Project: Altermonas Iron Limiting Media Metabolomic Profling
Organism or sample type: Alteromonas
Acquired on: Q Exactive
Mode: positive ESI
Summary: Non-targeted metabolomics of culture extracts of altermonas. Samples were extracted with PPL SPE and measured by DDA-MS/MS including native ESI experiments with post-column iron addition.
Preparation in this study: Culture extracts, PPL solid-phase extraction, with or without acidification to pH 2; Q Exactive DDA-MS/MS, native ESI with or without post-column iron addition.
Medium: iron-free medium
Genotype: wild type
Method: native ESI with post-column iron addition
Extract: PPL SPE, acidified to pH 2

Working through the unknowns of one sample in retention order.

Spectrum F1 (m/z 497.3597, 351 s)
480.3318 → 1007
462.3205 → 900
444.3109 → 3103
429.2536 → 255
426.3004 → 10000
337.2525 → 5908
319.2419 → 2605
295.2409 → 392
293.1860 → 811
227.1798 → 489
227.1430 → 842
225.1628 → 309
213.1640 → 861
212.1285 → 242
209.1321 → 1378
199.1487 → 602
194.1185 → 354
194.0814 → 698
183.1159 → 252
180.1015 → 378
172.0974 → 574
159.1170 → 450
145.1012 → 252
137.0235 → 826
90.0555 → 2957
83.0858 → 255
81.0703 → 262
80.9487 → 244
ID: [M+NH4]+ of C27H45NO6; a weak lead is CC(CCC(=O)NCCC(=O)O)C1CCC2C3C(O)CC4CC(O)CCC4(C)C3CC(O)C12C or something close to it. Class: Steroids and steroid derivatives.
Fragment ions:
- 480.3318 C27H46NO6+ (NH3 lost)
- 462.3205 C27H44NO5+ (H2O + NH3 lost)
- 444.3109 C27H42NO4+ (2 H2O + NH3 lost)
- 426.3004 C27H40NO3+ (H9NO3 lost)
- 337.2525 C24H33O+ (C3H16N2O5 lost)
- 319.2419 C24H31+ (C3H18N2O6 lost)
- 293.1860 C16H25N2O3+
- 227.1798 C17H23+
- 227.1430 C16H19O+
- 213.1640 C16H21+
- 209.1321 C16H17+
- 199.1487 C15H19+
- 194.0814 C10H12NO3+
- 172.0974 C8H14NO3+
- 159.1170 C12H15+
- 137.0235 C7H5O3+
- 90.0555 C3H8NO2+

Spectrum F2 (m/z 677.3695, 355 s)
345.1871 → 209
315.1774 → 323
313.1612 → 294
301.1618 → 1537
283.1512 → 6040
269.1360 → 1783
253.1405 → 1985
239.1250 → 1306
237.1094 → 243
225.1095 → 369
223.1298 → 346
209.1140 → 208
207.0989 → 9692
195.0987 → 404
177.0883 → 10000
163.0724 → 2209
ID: Candidate ion formulas, none certain: C31H58NaO14+, score 0.12. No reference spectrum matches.

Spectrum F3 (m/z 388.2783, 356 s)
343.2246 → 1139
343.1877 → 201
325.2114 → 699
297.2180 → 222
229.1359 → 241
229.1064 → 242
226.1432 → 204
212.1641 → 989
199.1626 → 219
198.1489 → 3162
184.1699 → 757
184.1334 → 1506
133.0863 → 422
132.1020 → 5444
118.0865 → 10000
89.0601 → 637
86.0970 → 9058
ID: Low-mass fragments fit 132.1020 C6H14NO2+, 118.0865 C5H12NO2+, 89.0601 C4H9O2+, 86.0970 C5H12N+. No formula scored well. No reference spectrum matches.

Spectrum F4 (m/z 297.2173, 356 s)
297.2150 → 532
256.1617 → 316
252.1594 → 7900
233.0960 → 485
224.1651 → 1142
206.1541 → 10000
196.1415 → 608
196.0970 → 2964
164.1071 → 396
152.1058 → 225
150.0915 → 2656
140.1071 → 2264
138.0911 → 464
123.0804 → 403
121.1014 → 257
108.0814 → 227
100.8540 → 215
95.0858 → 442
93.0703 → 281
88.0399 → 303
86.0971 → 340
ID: Likely formula C16H28N2O3 ([M+H]+, ion C16H29N2O3+).
Fragment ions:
- 297.2150 C16H29N2O3+ (precursor)
- 252.1594 C14H22NO3+ (C2H7N lost)
- 224.1651 C13H22NO2+ (C3H7NO lost)
- 206.1541 C13H20NO+ (C3H9NO2 lost)
- 196.0970 C10H14NO3+ (C6H15N lost)
- 150.0915 C9H12NO+ (C7H17NO2 lost)
- 140.1071 C8H14NO+ (C8H15NO2 lost)
- 138.0911 C8H12NO+ (C8H17NO2 lost)
- 123.0804 C8H11O+ (C8H18N2O2 lost)
- 95.0858 C7H11+
Structure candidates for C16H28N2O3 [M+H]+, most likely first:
- CC(C)CN(CCN(C)C)C(=O)C1CC=CCC1C(=O)O 0.13
- something else 0.87

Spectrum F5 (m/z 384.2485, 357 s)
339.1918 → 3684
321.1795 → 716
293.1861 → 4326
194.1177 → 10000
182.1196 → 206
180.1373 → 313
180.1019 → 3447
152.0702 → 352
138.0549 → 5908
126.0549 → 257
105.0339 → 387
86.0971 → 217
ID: Tentative composition C19H34N3O5+. Another ion of the same compound would help confirm this.
Fragment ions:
- 339.1918 C17H27N2O5+ (C2H7N lost)
- 321.1795 C17H25N2O4+ (C2H9NO lost)
- 293.1861 C16H25N2O3+ (C3H9NO2 lost)
- 194.1177 C11H16NO2+ (C8H18N2O3 lost)
- 180.1019 C10H14NO2+
- 138.0549 C7H8NO2+

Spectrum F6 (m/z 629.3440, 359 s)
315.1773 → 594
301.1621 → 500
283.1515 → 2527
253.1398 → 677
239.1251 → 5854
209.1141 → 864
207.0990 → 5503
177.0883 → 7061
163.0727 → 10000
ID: Tentative composition C29H54N2NaO9S+. Another ion of the same compound would help confirm this.
Fragment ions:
- 207.0990 C10H16NaO3+
- 177.0883 C9H14NaO2+
- 163.0727 C8H12NaO2+

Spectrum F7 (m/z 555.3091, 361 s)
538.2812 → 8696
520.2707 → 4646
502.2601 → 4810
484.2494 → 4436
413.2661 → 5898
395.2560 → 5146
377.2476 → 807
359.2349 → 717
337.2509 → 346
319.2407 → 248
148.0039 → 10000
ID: Precursor loses NH3 to 538.2812, H2O + NH3 to 520.2707. Candidate ion formulas, none certain: C26H48N2NaO7S+, score 0.20. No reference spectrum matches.

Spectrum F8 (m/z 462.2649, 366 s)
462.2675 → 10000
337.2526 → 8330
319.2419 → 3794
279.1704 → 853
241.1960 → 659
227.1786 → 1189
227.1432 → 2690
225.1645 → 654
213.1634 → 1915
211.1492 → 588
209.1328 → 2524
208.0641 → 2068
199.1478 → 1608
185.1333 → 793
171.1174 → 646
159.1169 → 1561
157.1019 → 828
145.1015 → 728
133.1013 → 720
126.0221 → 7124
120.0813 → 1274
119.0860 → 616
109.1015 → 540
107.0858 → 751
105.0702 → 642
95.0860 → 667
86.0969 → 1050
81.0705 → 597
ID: Tentative composition C26H40NO4S+.
Fragment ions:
- 462.2675 C26H40NO4S+ (precursor)
- 337.2526 C24H33O+ (C2H7NO3S lost)
- 319.2419 C24H31+ (C2H9NO4S lost)
- 241.1960 C18H25+
- 227.1786 C17H23+
- 227.1432 C16H19O+
- 225.1645 C17H21+
- 213.1634 C16H21+
- 211.1492 C16H19+
- 209.1328 C16H17+
- 208.0641 C7H14NO4S+
- 199.1478 C15H19+
- 185.1333 C14H17+
- 171.1174 C13H15+
- 159.1169 C12H15+
- 157.1019 C12H13+
- 145.1015 C11H13+
- 133.1013 C10H13+
- 126.0221 C2H8NO3S+
- 120.0813 C8H10N+
- 119.0860 C9H11+
- 109.1015 C8H13+
- 107.0858 C8H11+
- 105.0702 C8H9+
- 95.0860 C7H11+
- 86.0969 C5H12N+
- 81.0705 C6H9+

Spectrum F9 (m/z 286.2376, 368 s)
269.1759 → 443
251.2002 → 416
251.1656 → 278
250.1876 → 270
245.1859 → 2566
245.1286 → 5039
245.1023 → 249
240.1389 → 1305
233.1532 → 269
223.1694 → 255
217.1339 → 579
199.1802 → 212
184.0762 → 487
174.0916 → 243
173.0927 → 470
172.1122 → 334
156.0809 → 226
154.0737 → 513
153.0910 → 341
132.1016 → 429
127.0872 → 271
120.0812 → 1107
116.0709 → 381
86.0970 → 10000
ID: Likely formula C16H31NO3 ([M+H]+, ion C16H32NO3+). Class: Carboxylic acids and derivatives.
Fragment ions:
- 251.2002 C16H27O2+ (H2O + NH3 lost)
- 132.1016 C6H14NO2+ (C10H18O lost)
- 120.0812 C8H10N+ (C8H22O3 lost)
- 86.0970 C5H12N+

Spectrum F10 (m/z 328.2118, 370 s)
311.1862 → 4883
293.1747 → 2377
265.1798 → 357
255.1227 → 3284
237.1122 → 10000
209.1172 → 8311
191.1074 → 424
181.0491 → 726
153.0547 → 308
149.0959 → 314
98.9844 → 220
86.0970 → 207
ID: Likely formula C17H26O5 ([M+NH4]+, ion C17H30NO5+).
Fragment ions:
- 311.1862 C17H27O5+ (NH3 lost)
- 293.1747 C17H25O4+ (H2O + NH3 lost)
- 255.1227 C13H19O5+ (C4H11N lost)
- 209.1172 C12H17O3+ (C5H13NO2 lost)

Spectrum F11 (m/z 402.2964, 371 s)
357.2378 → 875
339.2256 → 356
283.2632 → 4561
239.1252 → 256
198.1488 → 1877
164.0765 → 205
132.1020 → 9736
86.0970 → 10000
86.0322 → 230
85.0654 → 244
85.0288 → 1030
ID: Low-mass fragments fit 132.1020 C6H14NO2+, 86.0970 C5H12N+, 85.0288 C4H5O2+. Candidate ion formulas, none certain: C20H40N3O5+, score 0.32. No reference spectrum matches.

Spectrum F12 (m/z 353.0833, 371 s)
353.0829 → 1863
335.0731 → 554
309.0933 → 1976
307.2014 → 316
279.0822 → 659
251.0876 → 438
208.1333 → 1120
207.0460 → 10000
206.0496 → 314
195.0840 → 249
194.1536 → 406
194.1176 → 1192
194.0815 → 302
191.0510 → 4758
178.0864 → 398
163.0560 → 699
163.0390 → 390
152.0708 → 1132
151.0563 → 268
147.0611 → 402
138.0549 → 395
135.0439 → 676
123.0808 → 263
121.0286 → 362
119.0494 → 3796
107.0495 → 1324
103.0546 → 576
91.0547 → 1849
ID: Precursor loses CO2 to 309.0933. Low-mass fragments fit 152.0708 C8H10NO2+, 107.0495 C7H7O+, 103.0546 C8H7+, 91.0547 C7H7+. No formula scored well. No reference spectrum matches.

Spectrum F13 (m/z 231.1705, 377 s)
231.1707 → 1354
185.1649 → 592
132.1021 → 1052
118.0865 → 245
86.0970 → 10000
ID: [M+H]+ of C11H22N2O3; a weak lead is H-Ile-Val-OH, CCC(C)C(N)C(=O)NC(C(=O)O)C(C)C or something close to it. Class: Carboxylic acids and derivatives.
Fragment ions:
- 231.1707 C11H23N2O3+ (precursor)
- 185.1649 C10H21N2O+ (CH2O2 lost)
- 132.1021 C6H14NO2+ (C5H9NO lost)
- 86.0970 C5H12N+ (C6H11NO3 lost)
Structure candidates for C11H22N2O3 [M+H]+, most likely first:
- H-Ile-Val-OH, CCC(C)C(N)C(=O)NC(C(=O)O)C(C)C 0.26
- Leucylvaline, CC(C)CC(N)C(=O)NC(C(=O)O)C(C)C 0.06
- something else 0.68

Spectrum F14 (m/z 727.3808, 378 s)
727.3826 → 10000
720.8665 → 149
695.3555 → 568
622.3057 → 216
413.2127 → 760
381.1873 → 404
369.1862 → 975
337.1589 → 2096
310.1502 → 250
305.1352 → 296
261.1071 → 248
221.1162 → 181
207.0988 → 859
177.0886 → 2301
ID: Tentative composition C27H52N12NaO10+.
Fragment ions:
- 727.3826 C27H52N12NaO10+ (precursor)
- 695.3555 C26H48N12NaO9+ (CH4O lost)
Structure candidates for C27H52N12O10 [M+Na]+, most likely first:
- COCN(COC)c1nc(N(COC)COC)nc(N(COC)CN(COC)c2nc(N(COC)COC)nc(N(COC)COC)n2)n1 0.46
- something else 0.54

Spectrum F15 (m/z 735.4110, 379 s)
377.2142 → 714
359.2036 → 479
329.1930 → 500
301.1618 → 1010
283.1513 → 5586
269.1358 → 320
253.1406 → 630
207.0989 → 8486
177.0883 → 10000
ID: Candidate ion formulas, none certain: C41H60NaO10+, score 0.11. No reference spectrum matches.

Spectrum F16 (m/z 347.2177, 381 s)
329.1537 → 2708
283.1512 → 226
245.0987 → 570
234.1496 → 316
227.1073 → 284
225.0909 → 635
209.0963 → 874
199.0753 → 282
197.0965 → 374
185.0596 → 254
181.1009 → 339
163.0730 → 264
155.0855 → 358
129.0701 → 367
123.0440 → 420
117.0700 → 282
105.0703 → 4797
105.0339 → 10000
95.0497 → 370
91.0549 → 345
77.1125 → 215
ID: Low-mass fragments fit 105.0703 C8H9+. Candidate ion formulas, none certain: C16H31N2O6+, score 0.16. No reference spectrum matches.

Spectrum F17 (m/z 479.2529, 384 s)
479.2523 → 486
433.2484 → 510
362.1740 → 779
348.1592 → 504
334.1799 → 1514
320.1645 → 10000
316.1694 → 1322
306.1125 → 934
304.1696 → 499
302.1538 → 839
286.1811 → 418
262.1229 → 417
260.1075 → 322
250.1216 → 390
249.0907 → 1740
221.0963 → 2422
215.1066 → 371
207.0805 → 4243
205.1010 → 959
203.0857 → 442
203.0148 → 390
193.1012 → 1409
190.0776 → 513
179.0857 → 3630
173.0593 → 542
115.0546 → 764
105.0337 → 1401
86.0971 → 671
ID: Tentative composition C28H35N2O5+.
Fragment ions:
- 479.2523 C28H35N2O5+ (precursor)
- 433.2484 C27H33N2O3+ (CH2O2 lost)
- 362.1740 C23H24NO3+ (C5H11NO2 lost)
- 348.1592 C22H22NO3+ (C6H13NO2 lost)
- 334.1799 C22H24NO2+ (C6H11NO3 lost)
- 320.1645 C21H22NO2+ (C7H13NO3 lost)
- 316.1694 C22H22NO+ (C6H13NO4 lost)
- 306.1125 C19H16NO3+ (C9H19NO2 lost)
- 304.1696 C21H22NO+ (C7H13NO4 lost)
- 302.1538 C21H20NO+ (C7H15NO4 lost)
- 286.1811 C18H24NO2+ (C10H11NO3 lost)
- 262.1229 C18H16NO+
- 249.0907 C17H13O2+
- 221.0963 C16H13O+
- 207.0805 C15H11O+
- 205.1010 C16H13+
- 203.0857 C16H11+
- 193.1012 C15H13+
- 179.0857 C14H11+
- 173.0593 C11H9O2+
- 115.0546 C9H7+
- 105.0337 C7H5O+
- 86.0971 C5H12N+

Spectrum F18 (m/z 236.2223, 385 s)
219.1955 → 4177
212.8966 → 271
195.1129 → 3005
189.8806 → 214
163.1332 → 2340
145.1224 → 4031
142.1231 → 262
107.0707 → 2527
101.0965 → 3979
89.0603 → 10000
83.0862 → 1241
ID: Likely 1-[2-(2-butoxyethoxy)ethoxy]butane, CCCCOCCOCCOCCCC (C12H26O3, [M+NH4]+). Class: Organooxygen compounds.
Fragment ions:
- 219.1955 C12H27O3+ (NH3 lost)
- 163.1332 C8H19O3+ (piece *OCCOCCOCCCC)
- 107.0707 C4H11O3+ (C8H19N lost)
- 101.0965 C6H13O+ (piece *CCOCCCC)
- 83.0862 C6H11+ (C6H19NO3 lost)
Structure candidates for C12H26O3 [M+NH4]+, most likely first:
- 1-[2-(2-butoxyethoxy)ethoxy]butane, CCCCOCCOCCOCCCC 0.80
- something else 0.20

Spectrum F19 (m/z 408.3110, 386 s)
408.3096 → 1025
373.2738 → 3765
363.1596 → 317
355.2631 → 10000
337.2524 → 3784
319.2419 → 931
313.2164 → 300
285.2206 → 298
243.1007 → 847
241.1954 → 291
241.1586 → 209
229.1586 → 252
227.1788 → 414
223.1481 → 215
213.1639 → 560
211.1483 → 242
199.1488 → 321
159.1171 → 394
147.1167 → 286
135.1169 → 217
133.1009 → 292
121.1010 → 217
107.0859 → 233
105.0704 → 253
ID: Likely 7alpha-hydroxy-3-oxo-5beta-cholan-24-oate, CC(CCC(=O)O)C1CCC2C3C(O)CC4CC(=O)CCC4(C)C3CCC12C or a close isomer (C24H38O4, [M+NH4]+). Class: Steroids and steroid derivatives.
Fragment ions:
- 408.3096 C24H42NO4+ (precursor)
- 373.2738 C24H37O3+ (H2O + NH3 lost)
- 355.2631 C24H35O2+ (2 H2O + NH3 lost)
- 337.2524 C24H33O+ (H9NO3 lost)
- 319.2419 C24H31+ (H11NO4 lost)
- 213.1639 C16H21+ (C8H21NO4 lost)
Structure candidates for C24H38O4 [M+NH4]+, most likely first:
- 12alpha-hydroxy-3-oxo-5beta-cholan-24-oate, CC(CCC(=O)O)C1CCC2C3CCC4CC(=O)CCC4(C)C3CC(O)C12C 0.28
- 7alpha-hydroxy-3-oxo-5beta-cholan-24-oate, CC(CCC(=O)O)C1CCC2C3C(O)CC4CC(=O)CCC4(C)C3CCC12C 0.21
- CC(CCC(=O)O)C1CCC2C3CC(=O)C4CC(O)CCC4(C)C3CCC12C 0.03
- something else 0.48
